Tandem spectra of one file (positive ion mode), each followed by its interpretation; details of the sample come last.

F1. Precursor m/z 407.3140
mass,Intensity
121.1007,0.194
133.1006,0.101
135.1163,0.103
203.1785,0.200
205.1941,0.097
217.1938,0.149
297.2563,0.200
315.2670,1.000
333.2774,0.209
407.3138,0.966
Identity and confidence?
Ion C25H43O4+, likely [M+H]+ of C25H42O4; structure open. Elutes at 21.8 min.

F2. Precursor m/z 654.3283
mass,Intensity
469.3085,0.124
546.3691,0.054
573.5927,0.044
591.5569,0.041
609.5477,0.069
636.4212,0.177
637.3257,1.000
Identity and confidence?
Best ion formula, uncertain: C33H54NO8P2+. This ion alone may not settle the call. Elutes at 21.3 min.

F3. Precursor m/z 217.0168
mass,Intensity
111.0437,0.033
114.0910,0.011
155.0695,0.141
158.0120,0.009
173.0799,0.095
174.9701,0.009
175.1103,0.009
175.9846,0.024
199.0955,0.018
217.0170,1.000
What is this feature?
Small ions: 111.0437 C6H7O2+. Elutes at 21.9 min.

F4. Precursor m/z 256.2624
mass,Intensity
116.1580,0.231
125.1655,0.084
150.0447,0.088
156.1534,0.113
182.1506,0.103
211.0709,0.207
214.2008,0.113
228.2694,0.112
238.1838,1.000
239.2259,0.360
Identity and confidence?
Best ion formula, uncertain: C16H34NO+. Some main peaks are unassigned, so the spectrum may be mixed. Elutes at 20.5 min.

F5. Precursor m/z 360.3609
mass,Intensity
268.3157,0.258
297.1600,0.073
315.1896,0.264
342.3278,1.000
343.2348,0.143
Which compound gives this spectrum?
Cetalkonium, CCCCCCCCCCCCCCCC[N+](C)(C)Cc1ccccc1 or a close isomer (C25H46N, [M]+). Class: Benzene and substituted derivatives. This scan alone may not settle the call. Elutes at 21.0 min.
Chance of each structure for C25H46N [M]+: Cetalkonium, CCCCCCCCCCCCCCCC[N+](C)(C)Cc1ccccc1 0.90 | something else 0.10

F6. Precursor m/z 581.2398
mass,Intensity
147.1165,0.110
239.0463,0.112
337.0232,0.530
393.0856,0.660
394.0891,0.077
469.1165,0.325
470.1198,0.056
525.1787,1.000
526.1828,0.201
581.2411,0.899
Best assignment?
Neutral losses: C4H8 to 525.1787. Small ions: 147.1165 C11H15+. Elutes at 19.6 min.

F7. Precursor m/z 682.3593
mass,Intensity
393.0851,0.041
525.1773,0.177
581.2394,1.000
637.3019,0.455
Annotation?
Neutral losses: C2H7N to 637.3019. Tentative formulas, best first: C31H56NO15+ 0.38. Elutes at 20.1 min.

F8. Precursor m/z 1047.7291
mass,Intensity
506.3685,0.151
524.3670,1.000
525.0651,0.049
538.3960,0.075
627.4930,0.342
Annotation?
Composition C52H109N2O14P2+; not identified further. This scan alone may not settle the call. Some main peaks are unassigned, so the spectrum may be mixed. Elutes at 21.1 min.

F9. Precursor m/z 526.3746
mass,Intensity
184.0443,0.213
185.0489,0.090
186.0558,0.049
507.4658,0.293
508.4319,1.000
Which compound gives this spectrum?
Composition C26H55NO7P+; not identified further. The selected precursor is its M+2 isotope peak. Elutes at 20.9 min.

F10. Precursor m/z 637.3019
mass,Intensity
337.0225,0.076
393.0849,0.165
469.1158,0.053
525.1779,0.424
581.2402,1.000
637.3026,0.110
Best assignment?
Neutral losses: C4H8 to 581.2402. Tentative formulas, best first: C27H50NaO15+ 0.39. Elutes at 20.1 min.

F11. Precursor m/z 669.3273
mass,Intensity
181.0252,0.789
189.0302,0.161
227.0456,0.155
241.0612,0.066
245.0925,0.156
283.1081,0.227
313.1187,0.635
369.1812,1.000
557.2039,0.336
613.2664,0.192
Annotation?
Neutral losses: C4H8 to 613.2664. Tentative formulas, best first: C41H46N2NaO5+ 0.18. Elutes at 20.4 min.

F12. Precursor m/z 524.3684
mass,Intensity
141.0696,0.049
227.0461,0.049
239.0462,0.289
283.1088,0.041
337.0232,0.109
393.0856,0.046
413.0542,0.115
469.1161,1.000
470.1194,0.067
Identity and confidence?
Fragments: 283.1088 C14H20O4P+, 227.0461 C10H12O4P+, 141.0696 C11H9+. Composition C26H55NO7P+; not identified further. Some main peaks are unassigned, so the spectrum may be mixed. Elutes at 19.9 min.

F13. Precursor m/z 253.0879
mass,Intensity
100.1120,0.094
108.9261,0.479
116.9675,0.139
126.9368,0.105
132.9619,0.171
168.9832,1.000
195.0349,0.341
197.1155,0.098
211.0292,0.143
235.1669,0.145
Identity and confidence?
No annotation. Elutes at 20.3 min.

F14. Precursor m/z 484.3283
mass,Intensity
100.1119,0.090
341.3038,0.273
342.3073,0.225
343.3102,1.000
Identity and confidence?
Neutral losses: C2H8NO4P to 343.3102. Small ions: 100.1119 C6H14N+. Elutes at 21.5 min.

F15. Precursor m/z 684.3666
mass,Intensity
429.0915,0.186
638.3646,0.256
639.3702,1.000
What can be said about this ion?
Likely siloxane background ion. This scan alone may not settle the call. Elutes at 19.5 min.

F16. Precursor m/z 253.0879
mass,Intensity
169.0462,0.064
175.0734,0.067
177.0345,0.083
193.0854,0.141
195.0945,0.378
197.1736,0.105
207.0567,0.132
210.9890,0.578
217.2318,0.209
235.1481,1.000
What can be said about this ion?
Not annotated. Elutes at 21.5 min.

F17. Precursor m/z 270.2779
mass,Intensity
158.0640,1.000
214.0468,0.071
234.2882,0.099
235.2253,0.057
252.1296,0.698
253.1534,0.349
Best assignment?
Best ion formula, uncertain: C17H36NO+. Some main peaks are unassigned, so the spectrum may be mixed. Elutes at 20.1 min.

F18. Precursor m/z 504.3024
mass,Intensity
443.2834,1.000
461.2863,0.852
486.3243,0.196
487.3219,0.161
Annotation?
Composition C23H48NNaO7P+; not identified further. This scan alone may not settle the call. Elutes at 21.5 min.

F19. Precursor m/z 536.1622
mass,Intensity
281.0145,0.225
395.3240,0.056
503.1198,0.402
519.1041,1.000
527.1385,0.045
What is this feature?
Likely siloxane background ion. This scan alone may not settle the call. Elutes at 21.8 min.

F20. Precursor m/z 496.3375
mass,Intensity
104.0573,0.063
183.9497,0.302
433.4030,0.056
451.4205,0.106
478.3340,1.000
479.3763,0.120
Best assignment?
Composition C24H51NO7P+; not identified further. This scan alone may not settle the call. Elutes at 21.7 min.

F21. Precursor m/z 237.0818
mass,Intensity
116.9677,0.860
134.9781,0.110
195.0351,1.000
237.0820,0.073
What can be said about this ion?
Reads as calcium adduct ion (CaC8H21O3S+). Elutes at 20.9 min.

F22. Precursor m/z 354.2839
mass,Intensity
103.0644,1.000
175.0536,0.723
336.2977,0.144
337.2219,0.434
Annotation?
Likely siloxane background ion. This scan alone may not settle the call. Elutes at 20.6 min.

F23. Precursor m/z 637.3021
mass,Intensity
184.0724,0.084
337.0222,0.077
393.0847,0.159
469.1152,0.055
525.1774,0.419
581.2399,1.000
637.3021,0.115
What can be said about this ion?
Neutral losses: C4H8 to 581.2399. [M+H]+ of C33H50O8P2; best candidate, uncertain: CC(C)(C)c1ccc(OP2(=O)OCC3(CO2)COP(=O)(Oc2ccc(C(C)(C)C)cc2C(C)(C)C)OC3)c(C(C)(C)C)c1. This scan alone may not settle the call. Elutes at 21.2 min.
Chance of each structure for C33H50O8P2 [M+H]+: CC(C)(C)c1ccc(OP2(=O)OCC3(CO2)COP(=O)(Oc2ccc(C(C)(C)C)cc2C(C)(C)C)OC3)c(C(C)(C)C)c1 0.59 | something else 0.41

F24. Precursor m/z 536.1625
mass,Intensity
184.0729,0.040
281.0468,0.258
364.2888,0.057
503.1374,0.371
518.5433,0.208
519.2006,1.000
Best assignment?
Likely siloxane background ion. This scan alone may not settle the call. Elutes at 20.4 min.

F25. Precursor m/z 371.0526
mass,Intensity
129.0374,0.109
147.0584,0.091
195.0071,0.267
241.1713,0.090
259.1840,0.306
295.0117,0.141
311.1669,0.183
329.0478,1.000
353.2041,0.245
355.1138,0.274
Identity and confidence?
Likely metal adduct ion. This scan alone may not settle the call. Elutes at 21.4 min.

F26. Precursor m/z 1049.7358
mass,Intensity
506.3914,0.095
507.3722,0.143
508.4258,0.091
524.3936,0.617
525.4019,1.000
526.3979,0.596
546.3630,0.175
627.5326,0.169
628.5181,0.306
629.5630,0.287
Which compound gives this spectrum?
Composition C52H109N2O14P2+; not identified further. The selected precursor is its M+2 isotope peak. Elutes at 21.3 min.

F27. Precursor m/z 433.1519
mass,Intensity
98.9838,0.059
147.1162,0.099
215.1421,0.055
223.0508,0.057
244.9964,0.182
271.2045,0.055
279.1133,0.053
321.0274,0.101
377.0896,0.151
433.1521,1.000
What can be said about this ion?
Neutral losses: C4H8 to 377.0896. Small ions: 147.1162 C11H15+. Elutes at 19.8 min.

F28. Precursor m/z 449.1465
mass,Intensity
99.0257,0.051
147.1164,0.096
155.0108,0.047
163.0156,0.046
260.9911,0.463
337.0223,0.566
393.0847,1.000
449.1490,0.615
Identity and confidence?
Neutral losses: C4H8 to 393.0847. Small ions: 147.1164 C11H15+. Tentative formulas, best first: C20H25N4O6S+ 0.37. Elutes at 20.1 min.

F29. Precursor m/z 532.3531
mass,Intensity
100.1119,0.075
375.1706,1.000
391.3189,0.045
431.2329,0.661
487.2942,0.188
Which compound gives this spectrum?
Tentative formulas, best first: C31H51NO4P+ 0.70. If right, neutral C31H50NO4P, [M+H]+. Assuming C31H51NO4P+: peaks explained: 431.2329 C25H36O4P+, 375.1706 C21H28O4P+. Elutes at 20.7 min.

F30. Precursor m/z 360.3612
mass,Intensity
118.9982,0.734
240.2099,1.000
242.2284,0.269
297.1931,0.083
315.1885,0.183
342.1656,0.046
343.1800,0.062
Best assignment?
Composition C25H46N+; not identified further. This scan alone may not settle the call. Some main peaks are unassigned, so the spectrum may be mixed. Elutes at 19.3 min.

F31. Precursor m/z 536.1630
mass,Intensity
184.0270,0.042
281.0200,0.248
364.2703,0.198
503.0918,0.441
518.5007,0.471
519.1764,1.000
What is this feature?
Likely siloxane background ion. This scan alone may not settle the call. Elutes at 19.3 min.

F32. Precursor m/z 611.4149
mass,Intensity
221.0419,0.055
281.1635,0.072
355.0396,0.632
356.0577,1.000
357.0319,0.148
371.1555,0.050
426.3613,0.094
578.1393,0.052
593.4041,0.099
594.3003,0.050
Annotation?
Likely siloxane background ion. This scan alone may not settle the call. Elutes at 19.4 min.

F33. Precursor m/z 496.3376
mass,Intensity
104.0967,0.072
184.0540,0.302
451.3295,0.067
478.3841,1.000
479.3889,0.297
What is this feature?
Composition C24H51NO7P+; not identified further. This scan alone may not settle the call. Some main peaks are unassigned, so the spectrum may be mixed. Elutes at 20.5 min.

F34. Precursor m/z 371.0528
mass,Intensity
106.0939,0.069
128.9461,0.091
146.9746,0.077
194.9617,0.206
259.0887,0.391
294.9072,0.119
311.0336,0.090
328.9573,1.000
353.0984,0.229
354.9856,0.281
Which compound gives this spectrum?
Likely metal adduct ion. This scan alone may not settle the call. Elutes at 20.3 min.

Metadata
Organism: Mus musculus
MS platform: LTQ Orbitrap Velos Pro
Preparation in this study: Lung homogenized in ammonium bicarbonate; MPLEx chloroform/methanol extraction, lipid (organic) phase analysed by LC-MS/MS on LTQ Orbitrap Velos Pro, positive mode.
Sample metadata: method: lipidomics LC-MS/MS positive mode, LTQ Orbitrap Velos Pro; material: lung; time: 7 days
Dataset: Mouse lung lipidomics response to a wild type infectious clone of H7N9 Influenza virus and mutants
